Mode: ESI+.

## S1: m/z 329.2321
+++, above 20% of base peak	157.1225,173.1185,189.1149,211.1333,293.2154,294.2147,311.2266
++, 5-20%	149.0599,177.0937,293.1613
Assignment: Tentative composition C18H33O5+. A better scan would help confirm this. RT = 4.4 min

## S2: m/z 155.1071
+++, above 20% of base peak	95.0862 [C7H11+ (loss of C2H4O2)],109.1064,137.0971 [C9H13O+ (loss of H2O)],155.1053 [C9H15O2+ (precursor)]
++, 5-20%	94.0545,95.0393,95.0662,99.0432 [C5H7O2+ (loss of C4H8)],113.0643,137.0678
Assignment: Likely formula C9H14O2 ([M+H]+, ion C9H15O2+). A better scan would help confirm this. (p = 0.83). RT = 3.5 min

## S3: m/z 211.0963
+++, above 20% of base peak	105.0331 [C7H5O+ (loss of C4H10O3)],149.0609 [C9H9O2+ (loss of C2H6O2)],193.1239
++, 5-20%	91.0558 [C7H7+ (loss of C4H8O4)],95.0893,101.0594 [C5H9O2+ (loss of C6H6O2)],105.0126,150.0625,195.0979,195.1388
Assignment: Likely formula C11H14O4 ([M+H]+, ion C11H15O4+). A better scan would help confirm this. (p = 0.82). RT = 4.4 min.
Chance of each structure for C11H14O4 [M+H]+: 2-(2-Hydroxyethoxy)ethyl benzoate, O=C(OCCOCCO)c1ccccc1: 0.22; 2-(methoxymethoxy)ethyl benzoate, COCOCCOC(=O)c1ccccc1: 0.04; other: 0.74

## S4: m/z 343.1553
+++, above 20% of base peak	163.0744 [C10H11O2+ (piece *CC(C)OC(=O)c1ccccc1)]
++, 5-20%	105.0327 [C7H5O+ benzoyl],164.0807,183.1000 [C10H15O3+ (loss of C10H8O2)]
+, below 5%	163.0204,213.1492,225.1468,257.1002,309.1328,341.1742
Assignment: Likely Di(propylene glycol) dibenzoate, CC(COCC(C)OC(=O)c1ccccc1)OC(=O)c1ccccc1 (C20H22O5, [M+H]+). (p = 0.83). RT = 4.5 min.
Chance of each structure for C20H22O5 [M+H]+: Di(propylene glycol) dibenzoate, CC(COCC(C)OC(=O)c1ccccc1)OC(=O)c1ccccc1: 0.83; other: 0.17

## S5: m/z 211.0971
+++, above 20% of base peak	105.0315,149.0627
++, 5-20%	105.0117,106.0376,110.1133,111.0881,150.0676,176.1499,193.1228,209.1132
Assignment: Tentative composition C11H15O4+. A better scan would help confirm this. Some main peaks are unassigned, so the spectrum may be mixed. RT = 4.3 min

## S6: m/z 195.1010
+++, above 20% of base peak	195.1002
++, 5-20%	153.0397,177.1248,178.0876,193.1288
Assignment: Tentative composition C9H16NaO3+. This ion alone may not settle the call. RT = 3.8 min

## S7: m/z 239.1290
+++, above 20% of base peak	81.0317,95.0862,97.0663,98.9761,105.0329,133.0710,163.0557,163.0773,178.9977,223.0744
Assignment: Small ions: 97.0663 C6H9O+, 95.0862 C7H11+. RT = 3.9 min

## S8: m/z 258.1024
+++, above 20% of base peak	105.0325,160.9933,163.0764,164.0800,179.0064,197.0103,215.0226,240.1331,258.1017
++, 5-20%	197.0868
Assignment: No annotation. RT = 4.1 min

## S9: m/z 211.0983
+++, above 20% of base peak	105.0349 [C7H5O+ benzoyl],149.0607 [C9H9O2+ (piece *CCOC(=O)c1ccccc1)]
++, 5-20%	113.0603 [C6H9O2+ (loss of C5H6O2)],127.0788,133.1013 [C10H13+ (loss of CH2O4)],149.0108,175.1150,175.1523,193.1280,193.1630
Assignment: Likely 2-(2-Hydroxyethoxy)ethyl benzoate, O=C(OCCOCCO)c1ccccc1 (C11H14O4, [M+H]+). Class: Benzene and substituted derivatives. A better scan would help confirm this. (p = 0.77). RT = 4.1 min.
Chance of each structure for C11H14O4 [M+H]+: 2-(2-Hydroxyethoxy)ethyl benzoate, O=C(OCCOCCO)c1ccccc1: 0.77; other: 0.23

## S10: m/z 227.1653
+++, above 20% of base peak	127.0739 [C7H11O2+ (loss of C6H12O)],149.0600,209.1535 [C13H21O2+ (loss of H2O)]
++, 5-20%	85.0672,93.0706 [C7H9+ (loss of C6H14O3)],121.0308,153.0861,209.1145,210.1578,227.1662 [C13H23O3+ (precursor)]
Assignment: Likely formula C13H22O3 ([M+H]+, ion C13H23O3+). A better scan would help confirm this. (p = 0.80). RT = 3.5 min

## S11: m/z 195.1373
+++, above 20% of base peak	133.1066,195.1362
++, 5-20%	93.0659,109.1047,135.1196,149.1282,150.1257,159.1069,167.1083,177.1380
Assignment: Likely formula C12H18O2 ([M+H]+, ion C12H19O2+). RT = 4.2 min

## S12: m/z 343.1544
+++, above 20% of base peak	163.0768 [C10H11O2+ (loss of C10H12O3)]
++, 5-20%	91.0547 [C7H7+],105.0328 [C7H5O+],164.0772,171.1012 [C9H15O3+ (loss of C11H8O2)],183.0907,184.0904,327.2129
+, below 5%	165.1349,307.1912
Assignment: [M+H]+ of C20H22O5; best candidate, uncertain: Di(propylene glycol) dibenzoate, CC(COCC(C)OC(=O)c1ccccc1)OC(=O)c1ccccc1. (p = 0.67). RT = 4.4 min.
Chance of each structure for C20H22O5 [M+H]+: Di(propylene glycol) dibenzoate, CC(COCC(C)OC(=O)c1ccccc1)OC(=O)c1ccccc1: 0.67; 2-(2-benzoyloxypropoxy)propyl benzoate, CC(COC(=O)c1ccccc1)OCC(C)OC(=O)c1ccccc1: 0.04; other: 0.29

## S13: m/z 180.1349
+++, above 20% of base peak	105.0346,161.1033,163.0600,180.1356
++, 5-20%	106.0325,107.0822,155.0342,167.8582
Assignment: Tentative composition C9H19NNaO+. This ion alone may not settle the call. RT = 3.7 min

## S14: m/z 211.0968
+++, above 20% of base peak	105.0338 [C7H5O+ benzoyl],149.0605 [C9H9O2+ (piece *CCOC(=O)c1ccccc1)]
++, 5-20%	105.0159,106.0214,106.0408,135.1027,150.0632,211.1005
+, below 5%	119.0807,153.0953
Assignment: Likely 2-(2-Hydroxyethoxy)ethyl benzoate, O=C(OCCOCCO)c1ccccc1 (C11H14O4, [M+H]+). Class: Benzene and substituted derivatives. A better scan would help confirm this. (p = 0.76). RT = 4.3 min.
Chance of each structure for C11H14O4 [M+H]+: 2-(2-Hydroxyethoxy)ethyl benzoate, O=C(OCCOCCO)c1ccccc1: 0.76; other: 0.24

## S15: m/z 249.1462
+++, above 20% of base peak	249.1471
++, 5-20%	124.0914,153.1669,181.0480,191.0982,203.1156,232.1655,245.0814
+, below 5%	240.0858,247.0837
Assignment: Tentative composition C13H22NaO3+. This ion alone may not settle the call. RT = 3.7 min

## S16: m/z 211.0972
+++, above 20% of base peak	105.0344 [C7H5O+ benzoyl],149.0589 [C9H9O2+ (piece *CCOC(=O)c1ccccc1)],211.0941 [C11H15O4+ (precursor)]
++, 5-20%	125.0897,127.0791,149.0264,150.0675,164.1135,193.0916,193.1564
Assignment: Likely 2-(2-Hydroxyethoxy)ethyl benzoate, O=C(OCCOCCO)c1ccccc1 (C11H14O4, [M+H]+). Class: Benzene and substituted derivatives. A better scan would help confirm this. (p = 0.77). RT = 3.8 min.
Chance of each structure for C11H14O4 [M+H]+: 2-(2-Hydroxyethoxy)ethyl benzoate, O=C(OCCOCCO)c1ccccc1: 0.77; other: 0.23

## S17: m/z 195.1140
+++, above 20% of base peak	82.9896 [H4O3P+ (loss of C8H16)],139.0506 [C4H12O3P+ (loss of C4H8)]
++, 5-20%	78.9193,82.9256,82.9615,101.0007,101.0616,115.9950,140.0593,157.0484
Assignment: Likely formula C8H19O3P ([M+H]+, ion C8H20O3P+). (p = 0.82). RT = 4.4 min.
Chance of each structure for C8H19O3P [M+H]+: dibutyl hydrogen phosphite, CCCCOP(O)OCCCC: 0.14; other: 0.86

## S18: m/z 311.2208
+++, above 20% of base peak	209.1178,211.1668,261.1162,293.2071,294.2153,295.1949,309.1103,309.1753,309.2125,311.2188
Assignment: Tentative composition C18H31O4+. A better scan would help confirm this. Some main peaks are unassigned, so the spectrum may be mixed. RT = 3.7 min

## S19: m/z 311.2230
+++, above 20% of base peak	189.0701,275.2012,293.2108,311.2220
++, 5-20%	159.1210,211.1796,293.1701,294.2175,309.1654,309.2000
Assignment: Tentative composition C18H31O4+. Some main peaks are unassigned, so the spectrum may be mixed. RT = 4.4 min

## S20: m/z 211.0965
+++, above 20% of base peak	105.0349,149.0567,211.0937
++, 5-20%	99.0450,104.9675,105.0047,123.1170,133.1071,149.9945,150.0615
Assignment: Ion formula C11H15O4+; adduct and structure open. A better scan would help confirm this. RT = 3.8 min

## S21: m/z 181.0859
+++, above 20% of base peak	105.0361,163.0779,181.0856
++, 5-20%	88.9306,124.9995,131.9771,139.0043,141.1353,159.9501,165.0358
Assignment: Tentative composition C10H13O3+. A better scan would help confirm this. RT = 3.8 min

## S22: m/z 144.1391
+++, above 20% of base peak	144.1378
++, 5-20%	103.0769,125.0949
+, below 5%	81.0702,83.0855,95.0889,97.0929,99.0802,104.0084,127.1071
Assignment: Small ions: 83.0855 C6H11+. RT = 3.5 min

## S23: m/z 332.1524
+++, above 20% of base peak	149.0603 [C9H9O2+ (loss of C9H13NO3)]
++, 5-20%	149.0367,150.0654,159.1134,193.1222 [C12H17O2+ (loss of C6H5NO3)],225.1199,313.1600
+, below 5%	151.1008,211.0347,237.1153
Assignment: Tentative composition C18H22NO5+. A better scan would help confirm this. (p = 0.85). RT = 3.6 min.
Chance of each structure for C18H18O5 [M+NH4]+: Diethylene glycol dibenzoate, O=C(OCCOCCOC(=O)c1ccccc1)c1ccccc1: 0.29; other: 0.71

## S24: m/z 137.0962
+++, above 20% of base peak	109.0998 [C8H13+ (loss of CO)],137.0978 [C9H13O+ (precursor)]
++, 5-20%	90.0640,91.0527 [C7H7+ (loss of C2H6O)],95.0458,102.9629
+, below 5%	95.0857 [C7H11+ (loss of C2H2O)],119.0809
Assignment: Ion formula C9H13O+; adduct and structure open. A better scan would help confirm this. (p = 0.98). RT = 4.3 min

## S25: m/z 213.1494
+++, above 20% of base peak	149.1345,177.1280 [C12H17O+ (loss of 2 H2O)],195.1389 [C12H19O2+ (loss of H2O)],213.1470 [C12H21O3+ (precursor)]
++, 5-20%	93.0704 [C7H9+ (loss of C5H12O3)],111.0831,133.1018 [C10H13+ (loss of C2H8O3)],159.1181 [C12H15+ (loss of 3 H2O)],167.1452,196.1420
Assignment: Likely formula C12H20O3 ([M+H]+, ion C12H21O3+). A better scan would help confirm this. (p = 0.92). RT = 4.1 min

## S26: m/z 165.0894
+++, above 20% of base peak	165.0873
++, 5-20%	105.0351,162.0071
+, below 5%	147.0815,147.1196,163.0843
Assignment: Tentative composition C8H14NaO2+. This ion alone may not settle the call. RT = 3.8 min

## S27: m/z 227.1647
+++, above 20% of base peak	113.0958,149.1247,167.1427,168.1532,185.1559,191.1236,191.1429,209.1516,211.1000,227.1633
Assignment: Tentative composition C13H23O3+. RT = 4.1 min

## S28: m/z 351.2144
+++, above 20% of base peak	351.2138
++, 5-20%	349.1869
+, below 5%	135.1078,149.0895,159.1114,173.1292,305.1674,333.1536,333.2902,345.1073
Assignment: Tentative composition C18H32NaO5+. This ion alone may not settle the call. RT = 4.4 min

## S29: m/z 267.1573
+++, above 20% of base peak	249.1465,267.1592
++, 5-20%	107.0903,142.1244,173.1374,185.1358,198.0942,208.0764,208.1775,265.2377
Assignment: Tentative composition C15H23O4+. A better scan would help confirm this. RT = 3.7 min

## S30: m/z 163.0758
+++, above 20% of base peak	105.0338 [C7H5O+ (loss of C3H6O)],163.0767 [C10H11O2+ (precursor)]
+, below 5%	104.9953,131.0409,131.9767,133.0061
Assignment: Tentative composition C10H11O2+. Possibly formed in the source. (p = 0.87). RT = 4.0 min

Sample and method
Source given for the study: environmental samples
Acquired on: maXis
Study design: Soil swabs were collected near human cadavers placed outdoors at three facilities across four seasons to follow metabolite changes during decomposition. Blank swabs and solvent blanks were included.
Setting: semi-arid steppe facility
Material: soil swab near human cadaver
Treatment: cadaver decomposition
Method: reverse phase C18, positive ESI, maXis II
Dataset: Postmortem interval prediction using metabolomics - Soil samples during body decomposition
